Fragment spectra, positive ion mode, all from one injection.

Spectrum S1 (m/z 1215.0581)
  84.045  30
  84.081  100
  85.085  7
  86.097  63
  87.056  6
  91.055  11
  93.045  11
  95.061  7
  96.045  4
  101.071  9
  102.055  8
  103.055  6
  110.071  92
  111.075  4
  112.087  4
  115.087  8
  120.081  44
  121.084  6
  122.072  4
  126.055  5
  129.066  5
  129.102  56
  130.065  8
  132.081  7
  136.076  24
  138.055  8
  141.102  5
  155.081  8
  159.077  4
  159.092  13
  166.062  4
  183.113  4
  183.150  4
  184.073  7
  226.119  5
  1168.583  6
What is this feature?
Small ions: 159.092 C10H11N2+, 132.081 C9H10N+, 130.065 C9H8N+, 129.066 C5H9N2O2+, 120.081 C8H10N+, 115.087 C5H11N2O+, 110.071 C5H8N3+, 103.055 C8H7+, 102.055 C4H8NO2+, 101.071 C4H9N2O+, 95.061 C5H7N2+, 93.045 C5H5N2+, 91.055 C7H7+, 87.056 C3H7N2O+, 86.097 C5H12N+, 84.081 C5H10N+, 84.045 C4H6NO+. Often a marker: 120.081 (phenylalanine immonium), 110.071 (histidine immonium), 84.081 (lysine or pipecolate immonium); isomers are possible. Elutes at 352 s.

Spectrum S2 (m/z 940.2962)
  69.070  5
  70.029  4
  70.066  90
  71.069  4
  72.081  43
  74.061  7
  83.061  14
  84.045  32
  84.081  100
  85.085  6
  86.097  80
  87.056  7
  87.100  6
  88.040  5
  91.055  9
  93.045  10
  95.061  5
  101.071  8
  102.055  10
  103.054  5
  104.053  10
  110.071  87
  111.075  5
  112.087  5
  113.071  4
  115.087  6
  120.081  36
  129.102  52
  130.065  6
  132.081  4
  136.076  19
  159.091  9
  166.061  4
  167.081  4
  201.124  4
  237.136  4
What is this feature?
Small ions: 159.091 C10H11N2+, 130.065 C9H8N+, 120.081 C8H10N+, 115.087 C5H11N2O+, 110.071 C5H8N3+, 103.054 C8H7+, 102.055 C4H8NO2+, 101.071 C4H9N2O+, 95.061 C5H7N2+, 93.045 C5H5N2+, 91.055 C7H7+, 87.056 C3H7N2O+, 86.097 C5H12N+, 84.081 C5H10N+, 84.045 C4H6NO+, 83.061 C4H7N2+, 74.061 C3H8NO+, 72.081 C4H10N+, 70.066 C4H8N+, 69.070 C5H9+. Often a marker: 120.081 (phenylalanine immonium), 110.071 (histidine immonium), 84.081 (lysine or pipecolate immonium); isomers are possible. Elutes at 354 s.

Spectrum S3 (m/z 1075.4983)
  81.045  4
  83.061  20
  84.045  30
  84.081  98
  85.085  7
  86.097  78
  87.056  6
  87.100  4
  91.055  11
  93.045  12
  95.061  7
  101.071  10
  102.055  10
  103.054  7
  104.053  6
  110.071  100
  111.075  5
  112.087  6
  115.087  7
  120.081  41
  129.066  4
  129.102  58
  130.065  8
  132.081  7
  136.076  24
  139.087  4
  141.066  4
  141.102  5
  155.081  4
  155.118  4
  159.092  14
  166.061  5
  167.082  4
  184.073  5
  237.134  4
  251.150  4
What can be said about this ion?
Small ions: 159.092 C10H11N2+, 132.081 C9H10N+, 130.065 C9H8N+, 120.081 C8H10N+, 115.087 C5H11N2O+, 112.087 C5H10N3+, 110.071 C5H8N3+, 103.054 C8H7+, 102.055 C4H8NO2+, 101.071 C4H9N2O+, 95.061 C5H7N2+, 93.045 C5H5N2+, 91.055 C7H7+, 87.056 C3H7N2O+, 86.097 C5H12N+, 84.081 C5H10N+, 84.045 C4H6NO+, 83.061 C4H7N2+. Often a marker: 120.081 (phenylalanine immonium), 110.071 (histidine immonium), 84.081 (lysine or pipecolate immonium); isomers are possible. Elutes at 354 s.

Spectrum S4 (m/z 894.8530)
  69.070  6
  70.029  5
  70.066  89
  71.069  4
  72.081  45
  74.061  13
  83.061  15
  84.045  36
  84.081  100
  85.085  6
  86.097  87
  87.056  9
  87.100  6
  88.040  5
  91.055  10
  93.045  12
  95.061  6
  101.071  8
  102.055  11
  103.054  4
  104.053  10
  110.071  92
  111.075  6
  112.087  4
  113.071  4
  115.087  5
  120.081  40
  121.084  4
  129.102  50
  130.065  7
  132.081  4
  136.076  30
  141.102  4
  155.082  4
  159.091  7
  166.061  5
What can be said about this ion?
Small ions: 159.091 C10H11N2+, 130.065 C9H8N+, 120.081 C8H10N+, 115.087 C5H11N2O+, 110.071 C5H8N3+, 102.055 C4H8NO2+, 101.071 C4H9N2O+, 95.061 C5H7N2+, 93.045 C5H5N2+, 91.055 C7H7+, 87.056 C3H7N2O+, 86.097 C5H12N+, 84.081 C5H10N+, 84.045 C4H6NO+, 83.061 C4H7N2+, 74.061 C3H8NO+, 72.081 C4H10N+, 70.066 C4H8N+, 69.070 C5H9+. Often a marker: 120.081 (phenylalanine immonium), 110.071 (histidine immonium), 86.097 (leucine or isoleucine immonium); isomers are possible. Elutes at 355 s.

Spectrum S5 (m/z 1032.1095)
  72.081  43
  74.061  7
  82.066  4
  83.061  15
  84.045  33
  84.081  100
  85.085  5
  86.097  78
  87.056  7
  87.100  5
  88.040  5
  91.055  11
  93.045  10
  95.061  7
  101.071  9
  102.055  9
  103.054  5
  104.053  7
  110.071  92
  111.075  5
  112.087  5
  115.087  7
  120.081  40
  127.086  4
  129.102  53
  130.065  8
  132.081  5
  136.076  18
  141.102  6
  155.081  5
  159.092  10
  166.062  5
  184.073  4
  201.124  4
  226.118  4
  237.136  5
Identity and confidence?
Small ions: 159.092 C10H11N2+, 132.081 C9H10N+, 130.065 C9H8N+, 120.081 C8H10N+, 115.087 C5H11N2O+, 112.087 C5H10N3+, 110.071 C5H8N3+, 102.055 C4H8NO2+, 101.071 C4H9N2O+, 95.061 C5H7N2+, 93.045 C5H5N2+, 91.055 C7H7+, 87.056 C3H7N2O+, 86.097 C5H12N+, 84.081 C5H10N+, 84.045 C4H6NO+, 83.061 C4H7N2+, 74.061 C3H8NO+, 72.081 C4H10N+. Often a marker: 120.081 (phenylalanine immonium), 110.071 (histidine immonium), 84.081 (lysine or pipecolate immonium); isomers are possible. Elutes at 355 s.

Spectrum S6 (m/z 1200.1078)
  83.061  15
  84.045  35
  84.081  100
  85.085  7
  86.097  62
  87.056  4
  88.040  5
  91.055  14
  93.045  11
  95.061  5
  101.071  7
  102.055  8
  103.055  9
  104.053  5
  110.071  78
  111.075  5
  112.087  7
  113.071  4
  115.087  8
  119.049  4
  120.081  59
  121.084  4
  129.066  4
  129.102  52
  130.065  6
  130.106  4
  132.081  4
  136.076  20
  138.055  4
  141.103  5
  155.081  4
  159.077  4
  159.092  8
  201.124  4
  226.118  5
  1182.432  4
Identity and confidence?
Small ions: 159.092 C10H11N2+, 130.065 C9H8N+, 120.081 C8H10N+, 115.087 C5H11N2O+, 112.087 C5H10N3+, 110.071 C5H8N3+, 103.055 C8H7+, 102.055 C4H8NO2+, 101.071 C4H9N2O+, 93.045 C5H5N2+, 91.055 C7H7+, 86.097 C5H12N+, 84.081 C5H10N+, 84.045 C4H6NO+, 83.061 C4H7N2+. Often a marker: 120.081 (phenylalanine immonium), 110.071 (histidine immonium), 84.081 (lysine or pipecolate immonium); isomers are possible. Elutes at 356 s.

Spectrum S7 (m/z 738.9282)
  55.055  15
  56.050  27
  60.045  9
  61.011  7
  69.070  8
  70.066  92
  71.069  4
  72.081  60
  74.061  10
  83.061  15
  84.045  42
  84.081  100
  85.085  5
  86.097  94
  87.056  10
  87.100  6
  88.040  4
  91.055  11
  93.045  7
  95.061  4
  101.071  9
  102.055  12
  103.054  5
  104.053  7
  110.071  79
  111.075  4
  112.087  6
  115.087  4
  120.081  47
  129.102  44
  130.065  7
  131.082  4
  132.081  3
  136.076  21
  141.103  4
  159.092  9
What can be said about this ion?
Small ions: 159.092 C10H11N2+, 130.065 C9H8N+, 120.081 C8H10N+, 112.087 C5H10N3+, 110.071 C5H8N3+, 102.055 C4H8NO2+, 101.071 C4H9N2O+, 93.045 C5H5N2+, 91.055 C7H7+, 87.056 C3H7N2O+, 86.097 C5H12N+, 84.081 C5H10N+, 84.045 C4H6NO+, 83.061 C4H7N2+, 74.061 C3H8NO+, 72.081 C4H10N+, 70.066 C4H8N+, 69.070 C5H9+, 60.045 C2H6NO+, 56.050 C3H6N+, 55.055 C4H7+. Often a marker: 120.081 (phenylalanine immonium), 110.071 (histidine immonium), 86.097 (leucine or isoleucine immonium); isomers are possible. Elutes at 357 s.

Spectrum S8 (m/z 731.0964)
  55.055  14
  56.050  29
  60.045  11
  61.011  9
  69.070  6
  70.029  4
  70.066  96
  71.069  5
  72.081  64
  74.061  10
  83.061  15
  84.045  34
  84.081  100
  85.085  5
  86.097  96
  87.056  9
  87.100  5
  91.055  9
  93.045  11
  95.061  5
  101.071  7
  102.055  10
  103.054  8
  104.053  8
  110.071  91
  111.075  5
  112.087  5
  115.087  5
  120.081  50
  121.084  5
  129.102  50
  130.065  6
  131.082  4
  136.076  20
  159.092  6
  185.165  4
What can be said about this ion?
Small ions: 159.092 C10H11N2+, 130.065 C9H8N+, 120.081 C8H10N+, 115.087 C5H11N2O+, 110.071 C5H8N3+, 103.054 C8H7+, 102.055 C4H8NO2+, 101.071 C4H9N2O+, 95.061 C5H7N2+, 93.045 C5H5N2+, 91.055 C7H7+, 87.056 C3H7N2O+, 86.097 C5H12N+, 84.081 C5H10N+, 84.045 C4H6NO+, 83.061 C4H7N2+, 74.061 C3H8NO+, 72.081 C4H10N+, 70.066 C4H8N+, 69.070 C5H9+, 60.045 C2H6NO+, 56.050 C3H6N+, 55.055 C4H7+. Often a marker: 120.081 (phenylalanine immonium), 110.071 (histidine immonium), 84.081 (lysine or pipecolate immonium); isomers are possible. Elutes at 359 s.

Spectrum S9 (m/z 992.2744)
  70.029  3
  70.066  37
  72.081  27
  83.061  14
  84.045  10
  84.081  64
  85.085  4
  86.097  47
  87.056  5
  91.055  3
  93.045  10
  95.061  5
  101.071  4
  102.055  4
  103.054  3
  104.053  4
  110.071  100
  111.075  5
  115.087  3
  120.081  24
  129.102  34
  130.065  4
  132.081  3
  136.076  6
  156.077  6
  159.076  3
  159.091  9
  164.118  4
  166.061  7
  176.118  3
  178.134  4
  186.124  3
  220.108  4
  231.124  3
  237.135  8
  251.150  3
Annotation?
Small ions: 159.091 C10H11N2+, 156.077 C6H10N3O2+, 120.081 C8H10N+, 110.071 C5H8N3+, 93.045 C5H5N2+, 87.056 C3H7N2O+, 86.097 C5H12N+, 84.081 C5H10N+, 84.045 C4H6NO+, 83.061 C4H7N2+, 72.081 C4H10N+, 70.066 C4H8N+. Often a marker: 120.081 (phenylalanine immonium), 110.071 (histidine immonium), 86.097 (leucine or isoleucine immonium); isomers are possible. Elutes at 360 s.

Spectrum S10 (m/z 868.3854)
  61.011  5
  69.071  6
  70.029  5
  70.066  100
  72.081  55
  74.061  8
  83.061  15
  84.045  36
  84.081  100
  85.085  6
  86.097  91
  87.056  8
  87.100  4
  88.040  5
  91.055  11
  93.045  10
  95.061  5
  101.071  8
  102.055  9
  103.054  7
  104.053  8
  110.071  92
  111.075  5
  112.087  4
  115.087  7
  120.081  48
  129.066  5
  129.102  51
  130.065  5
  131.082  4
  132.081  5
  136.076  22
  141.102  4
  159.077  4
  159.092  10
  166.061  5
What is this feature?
Small ions: 159.092 C10H11N2+, 132.081 C9H10N+, 130.065 C9H8N+, 120.081 C8H10N+, 115.087 C5H11N2O+, 110.071 C5H8N3+, 103.054 C8H7+, 102.055 C4H8NO2+, 101.071 C4H9N2O+, 95.061 C5H7N2+, 93.045 C5H5N2+, 91.055 C7H7+, 87.056 C3H7N2O+, 86.097 C5H12N+, 84.081 C5H10N+, 84.045 C4H6NO+, 83.061 C4H7N2+, 74.061 C3H8NO+, 72.081 C4H10N+, 70.066 C4H8N+, 69.071 C5H9+. Often a marker: 120.081 (phenylalanine immonium), 110.071 (histidine immonium), 86.097 (leucine or isoleucine immonium); isomers are possible. Elutes at 360 s.

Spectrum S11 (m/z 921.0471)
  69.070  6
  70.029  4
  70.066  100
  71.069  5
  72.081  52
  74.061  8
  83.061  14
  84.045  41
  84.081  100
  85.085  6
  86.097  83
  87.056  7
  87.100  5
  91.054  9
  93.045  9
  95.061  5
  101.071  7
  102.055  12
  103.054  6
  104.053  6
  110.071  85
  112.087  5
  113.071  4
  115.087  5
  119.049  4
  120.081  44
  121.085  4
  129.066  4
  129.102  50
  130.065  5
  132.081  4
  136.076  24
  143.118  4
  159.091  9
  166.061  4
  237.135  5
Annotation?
Small ions: 159.091 C10H11N2+, 130.065 C9H8N+, 120.081 C8H10N+, 112.087 C5H10N3+, 110.071 C5H8N3+, 103.054 C8H7+, 102.055 C4H8NO2+, 101.071 C4H9N2O+, 93.045 C5H5N2+, 91.054 C7H7+, 87.056 C3H7N2O+, 86.097 C5H12N+, 84.081 C5H10N+, 84.045 C4H6NO+, 83.061 C4H7N2+, 74.061 C3H8NO+, 72.081 C4H10N+, 70.066 C4H8N+, 69.070 C5H9+. Often a marker: 120.081 (phenylalanine immonium), 110.071 (histidine immonium), 86.097 (leucine or isoleucine immonium); isomers are possible. Elutes at 361 s.

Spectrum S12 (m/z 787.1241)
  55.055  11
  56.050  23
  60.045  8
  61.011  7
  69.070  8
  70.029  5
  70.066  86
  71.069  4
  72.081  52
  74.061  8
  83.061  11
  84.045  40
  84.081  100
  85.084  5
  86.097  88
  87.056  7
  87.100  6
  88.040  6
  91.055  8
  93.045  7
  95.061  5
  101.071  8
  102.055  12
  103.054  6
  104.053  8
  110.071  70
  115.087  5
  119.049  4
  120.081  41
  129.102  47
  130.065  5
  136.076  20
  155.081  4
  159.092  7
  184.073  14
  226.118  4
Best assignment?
Small ions: 159.092 C10H11N2+, 120.081 C8H10N+, 110.071 C5H8N3+, 103.054 C8H7+, 102.055 C4H8NO2+, 101.071 C4H9N2O+, 93.045 C5H5N2+, 91.055 C7H7+, 88.040 C3H6NO2+, 87.056 C3H7N2O+, 86.097 C5H12N+, 84.081 C5H10N+, 84.045 C4H6NO+, 83.061 C4H7N2+, 74.061 C3H8NO+, 72.081 C4H10N+, 70.066 C4H8N+, 69.070 C5H9+, 60.045 C2H6NO+, 56.050 C3H6N+, 55.055 C4H7+. Often a marker: 120.081 (phenylalanine immonium), 110.071 (histidine immonium), 84.081 (lysine or pipecolate immonium); isomers are possible. Elutes at 361 s.

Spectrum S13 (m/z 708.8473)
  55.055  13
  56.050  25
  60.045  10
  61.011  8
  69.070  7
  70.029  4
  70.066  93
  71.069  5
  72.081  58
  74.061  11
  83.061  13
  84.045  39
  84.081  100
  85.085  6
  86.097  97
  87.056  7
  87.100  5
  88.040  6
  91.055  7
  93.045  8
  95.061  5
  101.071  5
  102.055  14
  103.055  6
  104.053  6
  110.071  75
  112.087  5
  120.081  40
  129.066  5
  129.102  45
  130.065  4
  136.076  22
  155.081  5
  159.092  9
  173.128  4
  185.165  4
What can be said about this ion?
Small ions: 159.092 C10H11N2+, 120.081 C8H10N+, 110.071 C5H8N3+, 103.055 C8H7+, 102.055 C4H8NO2+, 101.071 C4H9N2O+, 93.045 C5H5N2+, 91.055 C7H7+, 88.040 C3H6NO2+, 87.056 C3H7N2O+, 86.097 C5H12N+, 84.081 C5H10N+, 84.045 C4H6NO+, 83.061 C4H7N2+, 74.061 C3H8NO+, 72.081 C4H10N+, 70.066 C4H8N+, 69.070 C5H9+, 60.045 C2H6NO+, 56.050 C3H6N+, 55.055 C4H7+. Often a marker: 120.081 (phenylalanine immonium), 110.071 (histidine immonium), 86.097 (leucine or isoleucine immonium); isomers are possible. Elutes at 362 s.

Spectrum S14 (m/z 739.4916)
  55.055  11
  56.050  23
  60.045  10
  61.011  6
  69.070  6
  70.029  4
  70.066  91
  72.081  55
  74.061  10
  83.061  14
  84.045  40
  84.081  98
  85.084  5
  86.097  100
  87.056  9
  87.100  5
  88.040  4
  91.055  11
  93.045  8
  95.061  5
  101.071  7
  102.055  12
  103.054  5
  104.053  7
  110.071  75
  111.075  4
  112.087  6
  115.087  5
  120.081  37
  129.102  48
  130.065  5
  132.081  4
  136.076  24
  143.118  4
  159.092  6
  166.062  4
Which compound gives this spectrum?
Small ions: 159.092 C10H11N2+, 130.065 C9H8N+, 120.081 C8H10N+, 112.087 C5H10N3+, 110.071 C5H8N3+, 103.054 C8H7+, 102.055 C4H8NO2+, 101.071 C4H9N2O+, 93.045 C5H5N2+, 91.055 C7H7+, 87.056 C3H7N2O+, 86.097 C5H12N+, 84.081 C5H10N+, 84.045 C4H6NO+, 83.061 C4H7N2+, 74.061 C3H8NO+, 72.081 C4H10N+, 70.066 C4H8N+, 69.070 C5H9+, 60.045 C2H6NO+, 56.050 C3H6N+, 55.055 C4H7+. Often a marker: 120.081 (phenylalanine immonium), 110.071 (histidine immonium), 86.097 (leucine or isoleucine immonium); isomers are possible. Elutes at 362 s.

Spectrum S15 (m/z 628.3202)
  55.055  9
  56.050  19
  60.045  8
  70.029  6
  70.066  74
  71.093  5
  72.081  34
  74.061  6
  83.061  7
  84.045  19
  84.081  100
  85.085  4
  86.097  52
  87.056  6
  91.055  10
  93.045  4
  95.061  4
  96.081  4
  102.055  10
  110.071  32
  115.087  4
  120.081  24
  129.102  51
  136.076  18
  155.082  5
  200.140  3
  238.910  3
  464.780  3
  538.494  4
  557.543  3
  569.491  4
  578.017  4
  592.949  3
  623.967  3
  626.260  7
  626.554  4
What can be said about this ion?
Small ions: 120.081 C8H10N+, 110.071 C5H8N3+, 102.055 C4H8NO2+, 91.055 C7H7+, 87.056 C3H7N2O+, 86.097 C5H12N+, 84.081 C5H10N+, 84.045 C4H6NO+, 83.061 C4H7N2+, 74.061 C3H8NO+, 72.081 C4H10N+, 70.066 C4H8N+, 70.029 C3H4NO+, 60.045 C2H6NO+, 56.050 C3H6N+, 55.055 C4H7+. Often a marker: 120.081 (phenylalanine immonium), 110.071 (histidine immonium), 86.097 (leucine or isoleucine immonium); isomers are possible. Elutes at 366 s.

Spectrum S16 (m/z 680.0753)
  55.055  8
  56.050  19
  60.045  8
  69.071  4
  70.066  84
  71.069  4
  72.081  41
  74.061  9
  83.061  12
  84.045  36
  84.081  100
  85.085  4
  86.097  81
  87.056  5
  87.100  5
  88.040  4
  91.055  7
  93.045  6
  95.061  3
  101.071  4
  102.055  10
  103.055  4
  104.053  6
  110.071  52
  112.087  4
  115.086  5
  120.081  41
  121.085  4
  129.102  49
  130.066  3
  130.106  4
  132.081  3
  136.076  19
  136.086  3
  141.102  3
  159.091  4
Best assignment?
Small ions: 136.076 C8H10NO+, 120.081 C8H10N+, 110.071 C5H8N3+, 102.055 C4H8NO2+, 93.045 C5H5N2+, 91.055 C7H7+, 87.056 C3H7N2O+, 86.097 C5H12N+, 84.081 C5H10N+, 84.045 C4H6NO+, 83.061 C4H7N2+, 74.061 C3H8NO+, 72.081 C4H10N+, 70.066 C4H8N+, 60.045 C2H6NO+, 56.050 C3H6N+, 55.055 C4H7+. Often a marker: 136.076 (tyrosine immonium), 120.081 (phenylalanine immonium), 110.071 (histidine immonium); isomers are possible. Elutes at 367 s.

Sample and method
Species: Golden Syrian hamster
MS platform: Q Exactive Plus
Method: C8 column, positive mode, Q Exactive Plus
Treatment: no antibiotics
Material: spleen
Health: infected with Leishmania donovani
Data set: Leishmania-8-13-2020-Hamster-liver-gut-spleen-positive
